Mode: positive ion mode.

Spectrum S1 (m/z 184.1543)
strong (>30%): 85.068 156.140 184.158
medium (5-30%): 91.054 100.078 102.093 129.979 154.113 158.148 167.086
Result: Reads as inorganic or metal-containing ion. This scan alone may not settle the call. RT 2.7 min.

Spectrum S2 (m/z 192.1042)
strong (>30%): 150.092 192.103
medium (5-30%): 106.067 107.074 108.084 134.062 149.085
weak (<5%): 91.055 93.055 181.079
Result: Losses from the precursor: C2H2O to 150.092. No formula scored well. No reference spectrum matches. RT 2.5 min.

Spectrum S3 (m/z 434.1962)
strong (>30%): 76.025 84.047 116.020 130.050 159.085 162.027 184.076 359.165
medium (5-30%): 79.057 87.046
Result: Losses from the precursor: C2H5NO2 to 359.165. No formula scored well. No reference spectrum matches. RT 2.6 min.

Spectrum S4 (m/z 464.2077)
strong (>30%): 76.023 [C2H6NS+] 83.052 84.047 93.072 [C7H9+] 139.113 [C9H15O+] 162.025 308.090 [C10H18N3O6S+]
medium (5-30%): 85.045 130.053 177.033
Result: Composition C19H34N3O8S+; not identified further. Class: Carboxylic acids and derivatives. This scan alone may not settle the call. RT 2.5 min.

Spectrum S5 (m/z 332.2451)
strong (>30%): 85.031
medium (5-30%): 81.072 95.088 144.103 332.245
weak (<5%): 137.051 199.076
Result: Ion formula probably C17H34NO5+. This scan alone may not settle the call. Some main peaks are unassigned, so the spectrum may be mixed. RT 2.6 min.

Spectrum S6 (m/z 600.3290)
strong (>30%): 86.098 184.076 [C12H10NO+]
medium (5-30%): 104.110 125.003 185.079 600.332 [precursor]
Result: C30H51NO9P+; most likely C30H50NO9P as [M+H]+. No structure assigned. Class: Glycerophospholipids. RT 2.9 min.

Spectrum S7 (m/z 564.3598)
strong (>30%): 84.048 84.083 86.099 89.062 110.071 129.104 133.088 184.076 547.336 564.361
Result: Losses from the precursor: NH3 to 547.336. No formula scored well. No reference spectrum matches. RT 2.5 min.

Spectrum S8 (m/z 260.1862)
strong (>30%): 85.030 [C4H5O2+]
medium (5-30%): 81.037 84.083 91.055 [C7H7+] 116.062 121.064 [C8H9O+] 123.047 124.077 [C7H10NO+] 191.068 214.183
Result: Ion formula probably C13H26NO4+. RT 2.5 min.

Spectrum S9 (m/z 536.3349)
strong (>30%): 86.099 125.001 [C2H6O4P+] 184.075
medium (5-30%): 98.986 104.109 185.080 518.327 [C26H49NO7P+] 519.328 534.318
weak (<5%): 87.103
Result: C26H51NO8P+; most likely C26H50NO8P as [M+H]+. No structure assigned. Class: Glycerophospholipids. RT 3.0 min.

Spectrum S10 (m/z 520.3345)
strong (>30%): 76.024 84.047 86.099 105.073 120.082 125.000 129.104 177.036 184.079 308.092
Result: Ion formula probably C22H50NO12+. This scan alone may not settle the call. Some main peaks are unassigned, so the spectrum may be mixed. RT 2.5 min.

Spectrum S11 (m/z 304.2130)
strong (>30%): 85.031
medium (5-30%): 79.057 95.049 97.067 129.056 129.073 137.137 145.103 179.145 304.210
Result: Composition C15H30NO5+; not identified further. This scan alone may not settle the call. Some main peaks are unassigned, so the spectrum may be mixed. RT 2.5 min.

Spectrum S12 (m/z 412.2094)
strong (>30%): 86.099 104.109 125.002 184.076 [C12H10NO+] 412.210 [precursor]
medium (5-30%): 84.048 87.099 98.986 109.103 126.031 [C2H9NO3P+]
Result: C17H35NO8P+; most likely C17H34NO8P as [M+H]+. No structure assigned. This scan alone may not settle the call. RT 2.5 min.

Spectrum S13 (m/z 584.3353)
strong (>30%): 86.099 125.002 184.076 [C12H10NO+]
medium (5-30%): 104.110 185.079 566.326 [C30H49NO7P+]
weak (<5%): 79.056 98.986
Result: A weak lead: LPC 22:6;O, C30H50NO8P, [M+H]+. RT 3.0 min.

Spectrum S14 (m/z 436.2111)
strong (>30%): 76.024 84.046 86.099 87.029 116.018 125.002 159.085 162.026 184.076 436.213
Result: No formula scored well. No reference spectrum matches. RT 2.5 min.

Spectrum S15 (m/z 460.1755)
strong (>30%): 76.025 84.047 85.042 93.073 130.052 131.046 [C4H7N2O3+] 177.035
medium (5-30%): 95.088 105.046 [C6H5N2+] 185.037
Result: Ion formula probably C19H30N3O8S+. RT 2.5 min.
Chance of each structure for C19H29N3O8S [M+H]+: 0.10 CCC=CC=CC(CC(=O)O)SCC(NC(=O)CCC(N)C(=O)O)C(=O)NCC(=O)O (in silico); 0.90 other

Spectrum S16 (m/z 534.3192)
strong (>30%): 86.098 104.109 125.002 184.076 [C12H10NO+]
medium (5-30%): 98.986 534.320 [precursor]
weak (<5%): 185.079
Result: Likely the lipid PC 18:2 (C26H48NO8P, [M+H]+). This scan alone may not settle the call. RT 3.1 min.

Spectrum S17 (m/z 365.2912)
strong (>30%): 156.140 [C9H18NO+] 183.151 [C10H19N2O+]
medium (5-30%): 84.084 91.055 [C7H7+] 100.078 105.071 [C8H9+] 114.867 149.021 157.079 157.144
Result: Composition C20H37N4O2+; not identified further. This scan alone may not settle the call. RT 2.7 min.

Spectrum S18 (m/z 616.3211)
strong (>30%): 86.098 104.109 [C5H14NO+] 125.001 [C2H6O4P+] 184.075
medium (5-30%): 616.321 [precursor]
weak (<5%): 614.301
Result: A weak lead: LPC 22:6;O3, C30H50NO10P, [M+H]+. RT 2.8 min.

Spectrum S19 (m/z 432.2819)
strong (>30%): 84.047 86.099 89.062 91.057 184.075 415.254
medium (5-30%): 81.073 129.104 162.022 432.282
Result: Losses from the precursor: NH3 to 415.254. No formula scored well. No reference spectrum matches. RT 2.5 min.

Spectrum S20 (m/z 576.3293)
strong (>30%): 86.099 125.003 184.075
medium (5-30%): 95.050 [C6H7O+] 98.987 104.108 [C5H14NO+] 576.328 [precursor]
weak (<5%): 105.073
Result: C28H51NO9P+; most likely C28H50NO9P as [M+H]+. No structure assigned. Class: Glycerophospholipids. RT 2.9 min.

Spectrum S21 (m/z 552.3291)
strong (>30%): 86.098 104.108 [C5H14NO+] 125.002 184.074
medium (5-30%): 98.986 185.078 550.318 552.334 [precursor]
Result: A weak lead: PC 18:1;O, C26H50NO9P, [M+H]+. RT 2.9 min.

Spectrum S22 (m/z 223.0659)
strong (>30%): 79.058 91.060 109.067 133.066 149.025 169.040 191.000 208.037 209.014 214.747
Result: Ion formula probably C9H19S3+. This scan alone may not settle the call. Some main peaks are unassigned, so the spectrum may be mixed. RT 3.0 min.

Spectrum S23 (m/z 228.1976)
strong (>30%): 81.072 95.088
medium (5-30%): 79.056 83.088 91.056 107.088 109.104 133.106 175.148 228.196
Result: Composition C13H26NO2+; not identified further. This scan alone may not settle the call. Some main peaks are unassigned, so the spectrum may be mixed. RT 3.0 min.

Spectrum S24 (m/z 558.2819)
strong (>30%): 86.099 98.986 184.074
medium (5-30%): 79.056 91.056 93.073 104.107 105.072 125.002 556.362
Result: Small ions: 104.107 C5H14NO+. Possible markers: 104.107 (choline). No formula scored well. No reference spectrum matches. RT 2.9 min.

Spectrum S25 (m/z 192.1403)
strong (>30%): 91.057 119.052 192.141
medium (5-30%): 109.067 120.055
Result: Composition C12H18NO+; not identified further. This scan alone may not settle the call. Some main peaks are unassigned, so the spectrum may be mixed. RT 3.0 min.

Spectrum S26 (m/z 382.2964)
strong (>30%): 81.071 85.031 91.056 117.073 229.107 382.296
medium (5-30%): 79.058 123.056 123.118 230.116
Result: Ion formula probably C22H40NO4+. Some main peaks are unassigned, so the spectrum may be mixed. RT 3.1 min.

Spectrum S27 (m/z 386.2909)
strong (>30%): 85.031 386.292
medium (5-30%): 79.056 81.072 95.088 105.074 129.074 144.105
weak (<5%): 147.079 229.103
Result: Ion formula probably C21H40NO5+. This scan alone may not settle the call. Some main peaks are unassigned, so the spectrum may be mixed. RT 3.0 min.

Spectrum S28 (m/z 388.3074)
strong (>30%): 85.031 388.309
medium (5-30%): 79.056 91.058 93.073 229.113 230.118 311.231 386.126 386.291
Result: Composition C21H42NO5+; not identified further. This scan alone may not settle the call. Some main peaks are unassigned, so the spectrum may be mixed. RT 3.1 min.

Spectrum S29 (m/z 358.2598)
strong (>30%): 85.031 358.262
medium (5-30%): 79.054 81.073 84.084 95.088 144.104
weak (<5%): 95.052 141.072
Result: Composition C19H36NO5+; not identified further. This scan alone may not settle the call. Some main peaks are unassigned, so the spectrum may be mixed. RT 2.8 min.

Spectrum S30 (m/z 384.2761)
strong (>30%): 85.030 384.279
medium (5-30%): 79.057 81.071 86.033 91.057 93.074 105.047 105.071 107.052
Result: Ion formula probably C21H38NO5+. Some main peaks are unassigned, so the spectrum may be mixed. RT 2.9 min.

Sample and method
Source: Mus musculus
MS platform: maXis
Preparation in this study: Two-step extraction: 50% methanol then 3:1 dichloromethane:methanol. Kinetex C8 50x2.1 mm column, water and acetonitrile with 0.1% formic acid, maXis QTOF mass spectrometer.
Study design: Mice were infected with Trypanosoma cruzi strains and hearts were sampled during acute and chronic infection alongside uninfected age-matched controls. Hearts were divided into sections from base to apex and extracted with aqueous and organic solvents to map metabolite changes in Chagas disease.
Material: heart tissue
Health: acute Trypanosoma cruzi infection (Chagas disease)
Title: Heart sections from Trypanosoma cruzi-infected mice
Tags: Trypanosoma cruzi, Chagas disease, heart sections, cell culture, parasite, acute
